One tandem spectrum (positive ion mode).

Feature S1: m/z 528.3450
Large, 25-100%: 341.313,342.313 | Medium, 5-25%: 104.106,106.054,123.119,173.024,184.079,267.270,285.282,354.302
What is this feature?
Best ion formula, uncertain: C26H52NNaO6P+. Another ion of the same compound would help confirm this. tR 7.1 min.

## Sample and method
Species: Mus musculus
Acquired on: maXis
Study design: Antibiotic-treated mice were gavaged with individual bile acids (glycocholic, taurocholic, tyrosocholic, or a phenylalanocholic/leucocholic/tyrosocholic mix) or vehicle. Tissues and blood from many body sites were profiled by LC-MS to map bile acid distribution.
This injection: method: C18 reverse phase, ESI positive, maXis Impact HD; extract: methanol-water (7:3); background: antibiotic treated (ampicillin, vancomycin, neomycin, metronidazole); material: stomach; health: healthy; treatment: gavage of phenylalanocholic, leucocholic and tyrosocholic acid mix
Study: Antibiotic Mice All Tissue
Accession: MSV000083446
